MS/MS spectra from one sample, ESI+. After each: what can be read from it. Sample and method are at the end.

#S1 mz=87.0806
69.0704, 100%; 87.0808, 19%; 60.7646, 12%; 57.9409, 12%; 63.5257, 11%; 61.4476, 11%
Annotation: Composition C5H11O+; not identified further. A better scan would help confirm this. Confidence 0.98. tR 8.1 min. CE 35.
Structure candidates for C5H10O [M+H]+, most likely first: Cyclopentanol, OC1CCCC1 (12%); 2-methyl-3-buten-2-ol, C=CC(C)(C)O (5%); not listed (83%)

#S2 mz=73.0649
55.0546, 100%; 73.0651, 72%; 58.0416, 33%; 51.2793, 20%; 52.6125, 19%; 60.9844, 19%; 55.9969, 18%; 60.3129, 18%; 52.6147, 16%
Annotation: Composition C4H9O+; not identified further. Confidence 1.00. tR 8.0 min. CE 35.
Structure candidates for C4H8O [M+H]+, most likely first: 2-methylpropanal, CC(C)C=O (31%); Butanone, CCC(C)=O (13%); Butanal, CCCC=O (5%); not listed (51%)

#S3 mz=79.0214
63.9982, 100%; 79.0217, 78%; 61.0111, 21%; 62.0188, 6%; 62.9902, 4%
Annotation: Best structure, with high confidence: Dimethyl sulfoxide, C[S+](C)[O-] (C2H6OS, [M+H]+). Confidence 0.90. tR 7.9 min. CE 35.
Structure candidates for C2H6OS [M+H]+, most likely first: Dimethyl sulfoxide, C[S+](C)[O-] (90%); not listed (10%)

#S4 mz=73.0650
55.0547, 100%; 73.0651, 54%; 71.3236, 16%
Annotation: Composition C4H9O+; not identified further. A better scan would help confirm this. Confidence 0.97. tR 7.9 min. CE 35.
Structure candidates for C4H8O [M+H]+, most likely first: 2-methylpropanal, CC(C)C=O (13%); Butanone, CCC(C)=O (7%); Butanal, CCCC=O (4%); not listed (76%)

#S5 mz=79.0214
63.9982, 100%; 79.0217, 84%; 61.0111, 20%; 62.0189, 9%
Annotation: Best structure, with high confidence: Dimethyl sulfoxide, C[S+](C)[O-] (C2H6OS, [M+H]+). Confidence 0.90. tR 8.0 min. CE 35.
Structure candidates for C2H6OS [M+H]+, most likely first: Dimethyl sulfoxide, C[S+](C)[O-] (90%); not listed (10%)

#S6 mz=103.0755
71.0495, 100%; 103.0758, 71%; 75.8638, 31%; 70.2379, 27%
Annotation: Likely formula C5H10O2 ([M+H]+, ion C5H11O2+). A better scan would help confirm this. Confidence 0.74. tR 8.1 min. CE 35.
Structure candidates for C5H10O2 [M+H]+, most likely first: Methyl butyrate, CCCC(=O)OC (29%); 2-methoxy-2,3-dimethyloxirane, COC1(C)OC1C (6%); 3-methoxy-2-methyloxetane, COC1COC1C (6%); not listed (59%)

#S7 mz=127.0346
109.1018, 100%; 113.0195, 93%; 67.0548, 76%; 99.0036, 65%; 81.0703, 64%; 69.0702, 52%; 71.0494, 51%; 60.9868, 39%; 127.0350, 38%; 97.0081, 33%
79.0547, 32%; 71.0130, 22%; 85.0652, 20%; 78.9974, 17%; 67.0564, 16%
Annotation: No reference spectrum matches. Formula: undetermined. Precursor loses C2H4 to 99.0036. By mass alone: 67.0548 C5H7+. The spectrum may be mixed. tR 8.1 min. CE 35.

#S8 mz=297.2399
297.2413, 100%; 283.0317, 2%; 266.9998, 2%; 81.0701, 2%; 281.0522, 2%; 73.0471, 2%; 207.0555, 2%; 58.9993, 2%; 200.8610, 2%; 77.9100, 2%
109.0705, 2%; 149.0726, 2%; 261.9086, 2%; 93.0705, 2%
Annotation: Reads as siloxane background ion. A better scan would help confirm this. Confidence 0.93. tR 7.9 min. CE 35.

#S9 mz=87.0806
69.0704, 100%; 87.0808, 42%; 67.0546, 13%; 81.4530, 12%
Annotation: Likely formula C5H10O ([M+H]+, ion C5H11O+). Confidence 0.98. tR 7.9 min. CE 35.
Structure candidates for C5H10O [M+H]+, most likely first: Cyclopentanol, OC1CCCC1 (25%); 2-Methyltetrahydrofuran, CC1CCCO1 (5%); Isoprenol, C=C(C)CCO (4%); Tetrahydropyran, C1CCOCC1 (3%); not listed (63%)

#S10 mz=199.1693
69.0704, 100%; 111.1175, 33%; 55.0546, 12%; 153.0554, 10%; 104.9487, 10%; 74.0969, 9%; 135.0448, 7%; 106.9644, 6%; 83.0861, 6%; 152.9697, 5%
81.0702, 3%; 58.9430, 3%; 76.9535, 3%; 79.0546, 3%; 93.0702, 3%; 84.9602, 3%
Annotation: Likely formula C12H22O2 ([M+H]+, ion C12H23O2+). Confidence 0.86. tR 8.1 min. CE 35.

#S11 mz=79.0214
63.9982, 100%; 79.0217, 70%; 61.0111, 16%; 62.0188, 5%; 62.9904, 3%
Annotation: Best structure, with high confidence: Dimethyl sulfoxide, C[S+](C)[O-] (C2H6OS, [M+H]+). Confidence 0.90. tR 8.1 min. CE 35.
Structure candidates for C2H6OS [M+H]+, most likely first: Dimethyl sulfoxide, C[S+](C)[O-] (90%); not listed (10%)

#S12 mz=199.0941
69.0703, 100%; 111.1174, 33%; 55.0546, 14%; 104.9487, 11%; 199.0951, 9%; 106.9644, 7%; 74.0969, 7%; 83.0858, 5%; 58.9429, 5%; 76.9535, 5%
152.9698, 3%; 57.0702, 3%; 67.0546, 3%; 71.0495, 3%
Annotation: Likely formula C8H16O4 ([M+Na]+, ion C8H16NaO4+). This ion alone may not settle the call. Confidence 0.81. The spectrum may be mixed. tR 7.9 min. CE 35.

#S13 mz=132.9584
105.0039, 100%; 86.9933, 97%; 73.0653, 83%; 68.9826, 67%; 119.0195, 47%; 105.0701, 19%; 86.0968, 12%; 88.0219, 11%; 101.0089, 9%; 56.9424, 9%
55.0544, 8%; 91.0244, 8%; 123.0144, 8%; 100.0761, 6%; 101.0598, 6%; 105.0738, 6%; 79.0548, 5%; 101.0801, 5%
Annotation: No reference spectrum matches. Formula: undetermined. tR 8.0 min. CE 35.

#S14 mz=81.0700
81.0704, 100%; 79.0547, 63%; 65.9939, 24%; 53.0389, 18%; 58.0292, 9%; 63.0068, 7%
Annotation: Composition C6H9+; not identified further. A better scan would help confirm this. tR 8.1 min. CE 35.

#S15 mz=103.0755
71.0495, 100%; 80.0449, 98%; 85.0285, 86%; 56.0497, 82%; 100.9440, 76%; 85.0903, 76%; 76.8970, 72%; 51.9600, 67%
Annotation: Likely formula C5H10O2 ([M+H]+, ion C5H11O2+). Some main peaks are unassigned, so the spectrum may be mixed. tR 7.9 min. CE 35.

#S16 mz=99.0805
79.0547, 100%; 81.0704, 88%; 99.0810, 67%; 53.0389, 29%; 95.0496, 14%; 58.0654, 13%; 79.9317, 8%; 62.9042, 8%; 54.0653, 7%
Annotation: Likely formula C6H10O ([M+H]+, ion C6H11O+). tR 8.0 min. CE 35.

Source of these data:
Species: Vibrio cholerae
MS platform: Thermo Fusion Orbitrap
This injection: method: rp pos; strain: N16961 background; material: bacterial cells; genotype: wild type; sample source: Bacterial origin
Study: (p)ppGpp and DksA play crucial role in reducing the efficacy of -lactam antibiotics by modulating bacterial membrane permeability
